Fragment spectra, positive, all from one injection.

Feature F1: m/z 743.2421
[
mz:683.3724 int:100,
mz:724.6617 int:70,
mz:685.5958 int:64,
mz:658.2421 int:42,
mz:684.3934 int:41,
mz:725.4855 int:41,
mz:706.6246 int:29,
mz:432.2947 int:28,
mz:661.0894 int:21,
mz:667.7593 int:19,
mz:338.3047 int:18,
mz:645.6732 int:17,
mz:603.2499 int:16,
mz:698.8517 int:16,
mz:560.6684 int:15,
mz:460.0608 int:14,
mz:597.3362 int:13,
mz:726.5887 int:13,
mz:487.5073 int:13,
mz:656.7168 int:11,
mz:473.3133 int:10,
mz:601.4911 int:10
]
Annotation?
Ion formula probably C33H43O19+. This scan alone may not settle the call. Some main peaks are unassigned, so the spectrum may be mixed. RT = 12.1 min

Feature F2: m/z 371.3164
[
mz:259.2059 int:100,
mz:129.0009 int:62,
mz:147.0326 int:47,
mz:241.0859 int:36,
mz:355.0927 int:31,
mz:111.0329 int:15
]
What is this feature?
The ion is C22H43O4+. This scan alone may not settle the call. Some main peaks are unassigned, so the spectrum may be mixed. RT = 12.2 min

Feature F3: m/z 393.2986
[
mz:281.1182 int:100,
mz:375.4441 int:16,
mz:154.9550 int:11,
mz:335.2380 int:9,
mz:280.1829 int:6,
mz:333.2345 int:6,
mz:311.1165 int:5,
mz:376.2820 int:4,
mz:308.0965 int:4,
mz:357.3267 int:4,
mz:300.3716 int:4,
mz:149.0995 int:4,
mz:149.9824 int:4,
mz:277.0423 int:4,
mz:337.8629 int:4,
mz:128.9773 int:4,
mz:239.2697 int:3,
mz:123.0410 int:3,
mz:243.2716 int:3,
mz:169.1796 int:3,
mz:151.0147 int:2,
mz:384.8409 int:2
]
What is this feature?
The ion is C22H42NaO4+. Another ion of the same compound would help confirm this. Some main peaks are unassigned, so the spectrum may be mixed. RT = 12.2 min

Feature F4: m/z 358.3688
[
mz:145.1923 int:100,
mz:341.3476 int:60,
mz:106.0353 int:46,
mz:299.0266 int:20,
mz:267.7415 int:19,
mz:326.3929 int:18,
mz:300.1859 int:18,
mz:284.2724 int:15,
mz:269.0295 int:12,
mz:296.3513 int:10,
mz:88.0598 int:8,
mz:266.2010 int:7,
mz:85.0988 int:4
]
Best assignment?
Ion formula probably C22H48NO2+. RT = 12.2 min

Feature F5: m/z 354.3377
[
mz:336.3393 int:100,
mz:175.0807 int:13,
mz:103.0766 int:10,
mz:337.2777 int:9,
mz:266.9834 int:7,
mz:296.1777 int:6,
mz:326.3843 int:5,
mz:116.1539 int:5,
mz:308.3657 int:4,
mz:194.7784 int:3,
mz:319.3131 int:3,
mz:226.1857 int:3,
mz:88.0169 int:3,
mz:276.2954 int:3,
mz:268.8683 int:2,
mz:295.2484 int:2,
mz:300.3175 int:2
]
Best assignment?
Ion formula probably C22H44NO2+. This scan alone may not settle the call. Some main peaks are unassigned, so the spectrum may be mixed. RT = 12.2 min

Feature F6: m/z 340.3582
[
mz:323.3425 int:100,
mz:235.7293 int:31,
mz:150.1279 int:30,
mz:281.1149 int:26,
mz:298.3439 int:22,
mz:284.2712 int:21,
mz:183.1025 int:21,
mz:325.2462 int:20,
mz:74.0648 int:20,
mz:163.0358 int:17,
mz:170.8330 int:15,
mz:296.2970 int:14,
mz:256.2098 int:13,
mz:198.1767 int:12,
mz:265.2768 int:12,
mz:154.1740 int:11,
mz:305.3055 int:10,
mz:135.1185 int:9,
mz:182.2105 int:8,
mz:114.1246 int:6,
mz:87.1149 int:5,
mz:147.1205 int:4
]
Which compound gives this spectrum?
Ion formula probably C22H46NO+. This scan alone may not settle the call. Some main peaks are unassigned, so the spectrum may be mixed. RT = 12.2 min

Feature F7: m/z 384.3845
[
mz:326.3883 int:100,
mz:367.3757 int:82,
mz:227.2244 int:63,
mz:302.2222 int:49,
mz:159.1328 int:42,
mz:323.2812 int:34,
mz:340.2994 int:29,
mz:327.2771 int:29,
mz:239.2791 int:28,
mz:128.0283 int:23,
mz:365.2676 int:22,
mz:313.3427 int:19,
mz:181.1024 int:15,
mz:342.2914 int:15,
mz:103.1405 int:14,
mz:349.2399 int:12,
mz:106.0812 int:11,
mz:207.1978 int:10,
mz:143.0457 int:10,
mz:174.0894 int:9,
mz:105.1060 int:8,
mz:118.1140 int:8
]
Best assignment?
Ion formula probably C24H50NO2+. Some main peaks are unassigned, so the spectrum may be mixed. RT = 12.2 min

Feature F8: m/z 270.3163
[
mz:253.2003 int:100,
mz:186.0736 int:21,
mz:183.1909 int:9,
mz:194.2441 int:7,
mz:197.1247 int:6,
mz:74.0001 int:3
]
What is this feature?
Ion formula probably C18H40N+. Some main peaks are unassigned, so the spectrum may be mixed. RT = 12.3 min

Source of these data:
Sample origin: Homo sapiens
Mass spectrometer: LTQ Orbitrap Velos
Study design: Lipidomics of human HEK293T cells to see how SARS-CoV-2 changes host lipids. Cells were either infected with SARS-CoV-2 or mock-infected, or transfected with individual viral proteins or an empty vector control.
Treatment: viral protein NSP2 plasmid
Strain: HEK293T
Material: cells
Time: 48 h
Project: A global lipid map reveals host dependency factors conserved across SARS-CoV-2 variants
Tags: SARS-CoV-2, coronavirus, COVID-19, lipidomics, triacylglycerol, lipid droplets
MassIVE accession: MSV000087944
